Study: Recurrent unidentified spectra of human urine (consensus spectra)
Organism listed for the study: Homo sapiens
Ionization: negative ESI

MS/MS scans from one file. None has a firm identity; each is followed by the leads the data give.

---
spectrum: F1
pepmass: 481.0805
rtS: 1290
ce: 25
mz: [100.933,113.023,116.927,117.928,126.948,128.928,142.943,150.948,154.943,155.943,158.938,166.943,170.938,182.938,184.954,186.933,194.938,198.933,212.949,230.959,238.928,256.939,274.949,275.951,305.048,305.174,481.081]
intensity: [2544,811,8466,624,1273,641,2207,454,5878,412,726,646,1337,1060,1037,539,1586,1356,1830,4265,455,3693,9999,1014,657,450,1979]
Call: Likely inorganic or metal-containing ion.

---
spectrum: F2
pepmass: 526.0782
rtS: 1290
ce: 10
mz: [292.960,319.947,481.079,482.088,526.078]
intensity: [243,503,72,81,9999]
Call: Likely inorganic or metal-containing ion. This scan alone may not settle the call.

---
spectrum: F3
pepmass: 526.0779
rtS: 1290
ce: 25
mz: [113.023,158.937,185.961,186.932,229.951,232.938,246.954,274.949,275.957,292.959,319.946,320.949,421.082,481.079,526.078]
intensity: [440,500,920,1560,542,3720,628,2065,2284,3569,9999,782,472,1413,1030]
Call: Likely inorganic or metal-containing ion.

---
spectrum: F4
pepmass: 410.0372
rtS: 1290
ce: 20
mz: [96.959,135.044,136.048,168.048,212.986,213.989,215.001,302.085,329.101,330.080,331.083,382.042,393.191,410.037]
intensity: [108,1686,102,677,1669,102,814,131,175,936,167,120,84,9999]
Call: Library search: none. Candidate ion formulas, none certain: C17H16NO7S2- 0.50. If C17H16NO7S2-: fragment formulas: 382.042 C16H16NO6S2-, 330.080 C17H16NO4S-, 302.085 C16H16NO3S-, 215.001 C8H7O5S-, 212.986 C8H5O5S-, 168.048 C8H10NOS-, 135.044 C8H7O2-, 96.959 HO4S-. Neutral losses: SO3 to 330.080.

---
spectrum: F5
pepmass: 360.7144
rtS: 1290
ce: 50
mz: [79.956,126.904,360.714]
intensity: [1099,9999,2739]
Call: Likely inorganic or metal-containing ion. This scan alone may not settle the call.

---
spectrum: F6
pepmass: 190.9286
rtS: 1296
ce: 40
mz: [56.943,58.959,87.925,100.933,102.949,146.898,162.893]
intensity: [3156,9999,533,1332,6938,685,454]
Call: Likely inorganic or metal-containing ion.

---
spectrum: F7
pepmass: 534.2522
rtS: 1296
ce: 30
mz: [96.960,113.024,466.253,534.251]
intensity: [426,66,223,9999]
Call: [M+Na-2H]- of C26H43NO7S, probably Sulfoglycolithocholic acid, CC(CCC(=O)NCC(=O)O)C1CCC2C3CCC4CC(OS(=O)(=O)O)CCC4(C)C3CCC12C. Class: Steroids and steroid derivatives. Another ion of the same compound would help confirm this.
Peaks:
  96.960 = HO4S- hydrogen sulfate
  113.024 = C5H5O3-
  534.251 = C26H41NNaO7S- (precursor)

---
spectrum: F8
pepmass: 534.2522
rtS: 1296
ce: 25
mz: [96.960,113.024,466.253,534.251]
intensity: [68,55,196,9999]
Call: Tentative composition C26H41NNaO7S-. Another ion of the same compound would help confirm this.

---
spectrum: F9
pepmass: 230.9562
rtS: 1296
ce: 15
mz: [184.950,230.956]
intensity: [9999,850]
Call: Likely inorganic or metal-containing ion.

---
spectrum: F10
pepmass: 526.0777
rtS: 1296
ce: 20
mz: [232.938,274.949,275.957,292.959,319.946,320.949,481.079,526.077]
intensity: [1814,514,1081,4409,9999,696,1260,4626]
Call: Likely inorganic or metal-containing ion.

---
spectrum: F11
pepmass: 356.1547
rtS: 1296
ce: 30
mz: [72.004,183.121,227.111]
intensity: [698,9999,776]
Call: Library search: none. Candidate ion formulas, none certain: C17H26NO5S- 0.41.

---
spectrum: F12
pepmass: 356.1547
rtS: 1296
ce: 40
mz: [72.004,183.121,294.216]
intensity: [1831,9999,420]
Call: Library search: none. Candidate ion formulas, none certain: C17H26NO5S- 0.43.

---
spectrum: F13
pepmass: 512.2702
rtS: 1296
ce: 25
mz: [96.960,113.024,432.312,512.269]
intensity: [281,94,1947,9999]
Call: Tentatively Sulfoglycolithocholic acid, CC(CCC(=O)NCC(=O)O)C1CCC2C3CCC4CC(OS(=O)(=O)O)CCC4(C)C3CCC12C (C26H43NO7S, [M-H]-).
Peaks:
  96.960 = HO4S-
  113.024 = C5H5O3-
  432.312 = C26H42NO4- (loss of SO3)
  512.269 = C26H42NO7S- (precursor)
Candidates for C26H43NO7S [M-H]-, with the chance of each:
  0.58 Sulfoglycolithocholic acid, CC(CCC(=O)NCC(=O)O)C1CCC2C3CCC4CC(OS(=O)(=O)O)CCC4(C)C3CCC12C
  0.42 none of these

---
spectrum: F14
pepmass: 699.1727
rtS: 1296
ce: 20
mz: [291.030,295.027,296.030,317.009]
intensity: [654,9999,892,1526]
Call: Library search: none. Candidate ion formulas, none certain: C37H31O14- 0.44; C29H35N2O16S- 0.21.

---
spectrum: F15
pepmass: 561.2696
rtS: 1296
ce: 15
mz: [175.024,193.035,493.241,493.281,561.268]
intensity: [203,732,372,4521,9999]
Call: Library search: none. Candidate ion formulas, none certain: C30H41O10- 0.30.
